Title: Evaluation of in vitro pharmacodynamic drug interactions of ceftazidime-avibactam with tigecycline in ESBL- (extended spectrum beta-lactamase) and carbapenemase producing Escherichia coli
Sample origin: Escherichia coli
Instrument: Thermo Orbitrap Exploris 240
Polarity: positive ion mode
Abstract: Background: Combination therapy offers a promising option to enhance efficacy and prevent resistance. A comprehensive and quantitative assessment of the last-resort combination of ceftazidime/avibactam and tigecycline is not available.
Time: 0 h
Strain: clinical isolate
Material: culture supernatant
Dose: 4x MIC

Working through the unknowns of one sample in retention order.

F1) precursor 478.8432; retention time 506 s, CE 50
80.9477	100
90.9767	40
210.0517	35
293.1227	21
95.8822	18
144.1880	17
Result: Likely inorganic or metal-containing ion. Confidence 0.80.

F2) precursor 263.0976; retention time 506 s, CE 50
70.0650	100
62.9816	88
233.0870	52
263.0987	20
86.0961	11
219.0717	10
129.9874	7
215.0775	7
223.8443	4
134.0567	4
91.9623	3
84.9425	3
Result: Mass differences fit CH2O to 233.0870. Low-mass fragments fit 70.0650 C4H8N+.

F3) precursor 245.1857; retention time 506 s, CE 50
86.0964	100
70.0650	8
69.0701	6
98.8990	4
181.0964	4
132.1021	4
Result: Fragment formulas: 86.0964 C5H12N+, 70.0650 C4H8N+, 69.0701 C5H9+. Tentatively H-Leu-Ile-OH, CCC(C)C(NC(=O)C(N)CC(C)C)C(=O)O or a related isomer (C12H24N2O3, [M+H]+). Class: Carboxylic acids and derivatives. Confidence 0.58.

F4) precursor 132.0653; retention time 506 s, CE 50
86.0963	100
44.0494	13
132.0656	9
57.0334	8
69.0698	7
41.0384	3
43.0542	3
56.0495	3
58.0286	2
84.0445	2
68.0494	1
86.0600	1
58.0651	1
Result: Composition C5H10NO3+; not identified further. Much of the strong signal is not assigned to this ion. The spectrum may be mixed.

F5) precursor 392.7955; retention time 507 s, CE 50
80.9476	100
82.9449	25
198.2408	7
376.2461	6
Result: Likely inorganic or metal-containing ion. Confidence 0.65.

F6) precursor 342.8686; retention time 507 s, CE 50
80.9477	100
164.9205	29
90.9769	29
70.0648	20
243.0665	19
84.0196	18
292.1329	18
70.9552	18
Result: Probably not a sample metabolite as such: salt cluster ion, C3H3O6Cl2Na6+. Confidence 0.94.

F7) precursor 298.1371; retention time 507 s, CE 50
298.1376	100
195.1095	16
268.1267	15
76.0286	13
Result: Mass differences fit CH2O to 268.1267. Likely formula C11H21N3O5 ([M+Na]+, ion C11H21N3NaO5+). This scan alone may not settle the call. Confidence 0.92.
Structure candidates for C11H21N3O5 [M+Na]+, most likely first: Ser-Ile-Gly, CCC(C)C(NC(=O)C(N)CO)C(=O)NCC(=O)O (0.07); Ser-Leu-Gly, CC(C)CC(NC(=O)C(N)CO)C(=O)NCC(=O)O (0.04); something else (0.89)

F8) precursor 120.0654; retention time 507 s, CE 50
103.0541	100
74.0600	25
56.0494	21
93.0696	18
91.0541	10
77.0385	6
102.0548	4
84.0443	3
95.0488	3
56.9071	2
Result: Composition C4H10NO3+; not identified further. The spectrum may be mixed.

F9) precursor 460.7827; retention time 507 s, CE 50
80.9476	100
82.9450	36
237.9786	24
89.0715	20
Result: Likely inorganic or metal-containing ion. Confidence 0.80.

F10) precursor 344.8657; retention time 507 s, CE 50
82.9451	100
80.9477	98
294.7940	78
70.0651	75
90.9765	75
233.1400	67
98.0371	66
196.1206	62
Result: Likely inorganic or metal-containing ion. This scan alone may not settle the call. Confidence 0.78.

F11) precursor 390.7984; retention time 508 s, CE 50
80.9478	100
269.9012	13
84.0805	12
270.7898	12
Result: Likely inorganic or metal-containing ion. Confidence 0.65.

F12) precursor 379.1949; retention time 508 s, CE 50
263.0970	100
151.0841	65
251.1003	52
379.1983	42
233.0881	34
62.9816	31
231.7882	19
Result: Likely formula C16H28N4O5 ([M+Na]+, ion C16H28N4NaO5+). This scan alone may not settle the call. Confidence 0.79.
Structure candidates for C16H28N4O5 [M+Na]+, most likely first: PyroGlu-Val-Lys, CC(C)C(NC(=O)C1CCC(=O)N1)C(=O)NC(CCCCN)C(=O)O (0.19); CC(C)C1NC(=O)C(CCC(=O)NC(CCCCN)C(=O)O)NC1=O (in silico) (0.03); something else (0.78)

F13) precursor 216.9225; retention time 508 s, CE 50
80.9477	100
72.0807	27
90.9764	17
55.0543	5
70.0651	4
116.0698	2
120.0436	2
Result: Probably not a sample metabolite as such: salt cluster ion, C2O2ClF3Na3+. Confidence 0.97.

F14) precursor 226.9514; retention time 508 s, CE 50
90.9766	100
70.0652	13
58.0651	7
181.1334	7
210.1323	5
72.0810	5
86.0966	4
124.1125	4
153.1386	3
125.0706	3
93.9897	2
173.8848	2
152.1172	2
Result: Probably not a sample metabolite as such: salt cluster ion, C3H3O6Na4+. This scan alone may not settle the call. Confidence 0.95.

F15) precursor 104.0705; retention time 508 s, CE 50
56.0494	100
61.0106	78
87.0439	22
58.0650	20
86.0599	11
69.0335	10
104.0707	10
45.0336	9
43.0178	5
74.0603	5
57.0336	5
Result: Mass differences fit NH3 to 87.0439, H2O to 86.0599, H2O + NH3 to 69.0335, CH2O2 to 58.0650. Likely formula C4H9NO2 ([M+H]+, ion C4H10NO2+). Confidence 0.86.
Structure candidates for C4H9NO2 [M+H]+, most likely first: (3-aminooxetan-3-yl)methanol, NC1(CO)COC1 (0.11); something else (0.89)

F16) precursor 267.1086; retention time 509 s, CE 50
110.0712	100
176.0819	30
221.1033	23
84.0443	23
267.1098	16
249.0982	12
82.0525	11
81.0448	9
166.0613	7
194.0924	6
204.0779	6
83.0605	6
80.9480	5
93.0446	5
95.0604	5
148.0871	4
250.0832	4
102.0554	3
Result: Mass differences fit H2O to 249.0982, CH2O2 to 221.1033. Main product ions: 176.0819 C9H10N3O+, 110.0712 C5H8N3+. Tentatively O=C1CCC(C(=O)NC(Cc2cnc[nH]2)C(=O)O)N1 or a related isomer (C11H14N4O4, [M+H]+). Class: Carboxylic acids and derivatives. Confidence 0.52.
Structure candidates for C11H14N4O4 [M+H]+, most likely first: O=C1CCC(C(=O)NC(Cc2cnc[nH]2)C(=O)O)N1 (0.36); something else (0.64)

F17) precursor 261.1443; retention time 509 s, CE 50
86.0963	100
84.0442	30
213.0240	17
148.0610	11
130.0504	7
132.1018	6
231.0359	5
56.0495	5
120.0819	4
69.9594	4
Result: Likely Leu-Glu, CC(C)CC(N)C(=O)NC(CCC(=O)O)C(=O)O or a close isomer (C11H20N2O5, [M+H]+). Class: Carboxylic acids and derivatives. Confidence 0.86.
Structure candidates for C11H20N2O5 [M+H]+, most likely first: Leu-Glu, CC(C)CC(N)C(=O)NC(CCC(=O)O)C(=O)O (0.86); something else (0.14)

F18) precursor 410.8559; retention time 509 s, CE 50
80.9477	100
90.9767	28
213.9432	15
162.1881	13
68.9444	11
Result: Likely inorganic or metal-containing ion. Confidence 0.65.

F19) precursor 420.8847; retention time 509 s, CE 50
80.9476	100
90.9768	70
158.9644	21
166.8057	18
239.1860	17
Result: Likely inorganic or metal-containing ion. Confidence 0.65.

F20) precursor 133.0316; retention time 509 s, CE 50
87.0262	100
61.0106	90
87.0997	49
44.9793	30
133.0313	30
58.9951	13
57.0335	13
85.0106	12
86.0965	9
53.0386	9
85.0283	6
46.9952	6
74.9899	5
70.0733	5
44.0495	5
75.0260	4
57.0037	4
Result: Mass differences fit CH2O2 to 87.0262. Fragments: 87.0262 C4H7S+, 61.0106 C2H5S+, 44.9793 CHS+. Likely formula C5H8O2S ([M+H]+, ion C5H9O2S+). Confidence 0.73. The spectrum may be mixed.
Structure candidates for C5H8O2S [M+H]+, most likely first: 3-methylsulfanyloxolan-2-one, CSC1CCOC1=O (0.19); something else (0.81)

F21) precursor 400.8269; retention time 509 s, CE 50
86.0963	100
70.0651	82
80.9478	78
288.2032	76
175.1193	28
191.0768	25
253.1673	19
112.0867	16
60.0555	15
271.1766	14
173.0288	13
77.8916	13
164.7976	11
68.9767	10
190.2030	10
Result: Likely inorganic or metal-containing ion. This scan alone may not settle the call. Confidence 0.78. The spectrum may be mixed.

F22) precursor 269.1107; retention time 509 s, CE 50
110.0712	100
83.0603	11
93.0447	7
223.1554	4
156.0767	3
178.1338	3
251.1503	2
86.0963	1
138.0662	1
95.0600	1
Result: Composition C10H18N2NaO5+; not identified further. Another ion of the same compound would help confirm this. The spectrum may be mixed.

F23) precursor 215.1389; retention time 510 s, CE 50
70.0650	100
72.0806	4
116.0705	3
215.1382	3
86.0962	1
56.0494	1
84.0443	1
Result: Main product ions: 72.0806 C4H10N+, 70.0650 C4H8N+. Likely H-Pro-Val-OH, CC(C)C(NC(=O)C1CCCN1)C(=O)O or a close isomer (C10H18N2O3, [M+H]+). Class: Carboxylic acids and derivatives. Confidence 0.78.
Structure candidates for C10H18N2O3 [M+H]+, most likely first: H-Pro-Val-OH, CC(C)C(NC(=O)C1CCCN1)C(=O)O (0.78); something else (0.22)

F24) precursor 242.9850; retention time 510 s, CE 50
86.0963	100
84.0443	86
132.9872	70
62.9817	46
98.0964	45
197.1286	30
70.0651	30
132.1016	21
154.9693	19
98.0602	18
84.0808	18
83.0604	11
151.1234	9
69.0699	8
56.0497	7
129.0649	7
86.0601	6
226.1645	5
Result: Unknown.

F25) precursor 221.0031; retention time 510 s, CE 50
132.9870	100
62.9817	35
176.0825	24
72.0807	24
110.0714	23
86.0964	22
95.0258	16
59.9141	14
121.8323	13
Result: Unassigned.
